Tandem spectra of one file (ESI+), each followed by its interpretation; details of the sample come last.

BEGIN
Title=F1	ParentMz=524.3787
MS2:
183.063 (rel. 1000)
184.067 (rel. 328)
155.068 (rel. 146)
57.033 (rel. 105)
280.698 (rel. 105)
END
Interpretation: Ion formula probably C32H52NaO4+. What was isolated is the M+1 isotope of that ion. Confidence 0.69. Retention time: 543 s.

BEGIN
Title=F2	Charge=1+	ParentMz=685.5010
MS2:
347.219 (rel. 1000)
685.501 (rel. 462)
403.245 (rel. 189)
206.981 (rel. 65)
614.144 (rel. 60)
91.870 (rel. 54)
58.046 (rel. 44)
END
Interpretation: Ranked ion formulas (unconfirmed): C40H70NaO7+ (60% of fragment height). Retention time: 580 s.

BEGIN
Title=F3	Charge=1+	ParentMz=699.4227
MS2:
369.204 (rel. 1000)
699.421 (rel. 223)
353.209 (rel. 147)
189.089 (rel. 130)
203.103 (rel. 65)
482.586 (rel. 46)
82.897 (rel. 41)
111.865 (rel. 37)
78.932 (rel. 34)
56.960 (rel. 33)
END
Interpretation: Ranked ion formulas (unconfirmed): C42H60NaO7+ (59% of fragment height). Retention time: 527 s.

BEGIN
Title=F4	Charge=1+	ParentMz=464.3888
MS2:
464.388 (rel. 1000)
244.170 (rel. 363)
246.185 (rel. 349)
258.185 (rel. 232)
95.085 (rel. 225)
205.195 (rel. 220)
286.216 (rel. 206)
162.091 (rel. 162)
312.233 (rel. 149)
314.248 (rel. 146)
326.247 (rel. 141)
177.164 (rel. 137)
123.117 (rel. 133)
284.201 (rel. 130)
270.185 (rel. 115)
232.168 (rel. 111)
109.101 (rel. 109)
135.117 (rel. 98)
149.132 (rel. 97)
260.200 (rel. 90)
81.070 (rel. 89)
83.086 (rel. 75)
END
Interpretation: Ranked ion formulas (unconfirmed): C32H50NO+ (88% of fragment height). Under C32H50NO+: assigned ions: 326.247 C22H32NO+, 314.248 C21H32NO+, 312.233 C21H30NO+, 286.216 C19H28NO+, 284.201 C19H26NO+, 270.185 C18H24NO+, 260.200 C17H26NO+, 258.185 C17H24NO+, 246.185 C16H24NO+, 244.170 C16H22NO+, 205.195 C15H25+, 177.164 C13H21+, 162.091 C10H12NO+, 149.132 C11H17+, 109.101 C8H13+, 95.085 C7H11+, 83.086 C6H11+, 81.070 C6H9+. Retention time: 589 s.

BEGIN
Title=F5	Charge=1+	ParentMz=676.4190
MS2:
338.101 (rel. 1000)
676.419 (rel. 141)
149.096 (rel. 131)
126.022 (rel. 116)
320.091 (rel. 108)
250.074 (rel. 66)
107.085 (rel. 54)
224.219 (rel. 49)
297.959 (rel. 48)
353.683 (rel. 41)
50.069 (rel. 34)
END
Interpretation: By mass alone: 149.096 C10H13O+, 107.085 C8H11+. Retention time: 704 s.

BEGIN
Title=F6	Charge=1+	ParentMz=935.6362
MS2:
481.329 (rel. 1000) [C29H46NaO4+]
477.297 (rel. 366) [C29H42NaO4+]
479.313 (rel. 145) [C29H44NaO4+]
399.325 (rel. 78) [C27H43O2+]
400.330 (rel. 64)
235.170 (rel. 27)
221.153 (rel. 23)
421.310 (rel. 21)
END
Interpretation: Ion formula probably C58H88NaO8+. Another ion of the same compound would help confirm this. Confidence 0.62. Retention time: 534 s.

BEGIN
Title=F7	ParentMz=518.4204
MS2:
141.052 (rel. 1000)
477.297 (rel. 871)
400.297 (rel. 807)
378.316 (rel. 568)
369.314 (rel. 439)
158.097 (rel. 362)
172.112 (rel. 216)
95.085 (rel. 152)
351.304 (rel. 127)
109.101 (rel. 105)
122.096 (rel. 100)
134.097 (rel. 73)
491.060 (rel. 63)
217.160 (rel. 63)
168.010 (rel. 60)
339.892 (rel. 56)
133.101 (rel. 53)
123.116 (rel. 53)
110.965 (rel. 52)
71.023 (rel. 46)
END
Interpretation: Ion formula probably C32H56NO4+. Another ion of the same compound would help confirm this. Retention time: 543 s.

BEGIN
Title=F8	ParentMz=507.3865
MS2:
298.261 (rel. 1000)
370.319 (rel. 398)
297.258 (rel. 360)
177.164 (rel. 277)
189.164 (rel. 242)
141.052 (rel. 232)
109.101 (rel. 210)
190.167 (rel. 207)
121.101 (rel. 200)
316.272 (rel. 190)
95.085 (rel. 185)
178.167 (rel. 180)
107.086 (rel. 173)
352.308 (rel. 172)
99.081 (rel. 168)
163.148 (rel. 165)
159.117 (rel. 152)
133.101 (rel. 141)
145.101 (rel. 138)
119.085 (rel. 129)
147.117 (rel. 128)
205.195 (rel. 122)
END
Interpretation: Ion formula probably C30H52NO5+. What was isolated is the M+1 isotope of that ion. Confidence 0.52. Retention time: 528 s.

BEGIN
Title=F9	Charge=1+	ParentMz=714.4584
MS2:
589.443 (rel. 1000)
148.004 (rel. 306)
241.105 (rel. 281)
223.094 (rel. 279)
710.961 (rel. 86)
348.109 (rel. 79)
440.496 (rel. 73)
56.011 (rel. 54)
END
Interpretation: Ranked ion formulas (unconfirmed): C36H69NNaO9S+ (85% of fragment height). If right, neutral C36H69NO9S, [M+Na]+. Under C36H69NNaO9S+: main product ions: 589.443 C34H62NaO6+, 348.109 C12H23NNaO7S+, 223.094 C10H16NaO4+, 148.004 C2H7NNaO3S+. Retention time: 557 s.

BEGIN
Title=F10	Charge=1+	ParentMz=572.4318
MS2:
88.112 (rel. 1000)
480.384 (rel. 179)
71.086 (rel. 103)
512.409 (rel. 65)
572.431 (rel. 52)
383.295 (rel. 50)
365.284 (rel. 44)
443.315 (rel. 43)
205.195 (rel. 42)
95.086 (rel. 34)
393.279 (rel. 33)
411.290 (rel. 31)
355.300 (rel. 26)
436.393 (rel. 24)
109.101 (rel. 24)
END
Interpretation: By mass alone: 88.112 C5H14N+, 71.086 C5H11+. Ranked ion formulas (unconfirmed): C35H58NO5+ (90% of fragment height). Retention time: 548 s.

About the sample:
Source given for the study: environmental samples
Instrument: Q Exactive
Study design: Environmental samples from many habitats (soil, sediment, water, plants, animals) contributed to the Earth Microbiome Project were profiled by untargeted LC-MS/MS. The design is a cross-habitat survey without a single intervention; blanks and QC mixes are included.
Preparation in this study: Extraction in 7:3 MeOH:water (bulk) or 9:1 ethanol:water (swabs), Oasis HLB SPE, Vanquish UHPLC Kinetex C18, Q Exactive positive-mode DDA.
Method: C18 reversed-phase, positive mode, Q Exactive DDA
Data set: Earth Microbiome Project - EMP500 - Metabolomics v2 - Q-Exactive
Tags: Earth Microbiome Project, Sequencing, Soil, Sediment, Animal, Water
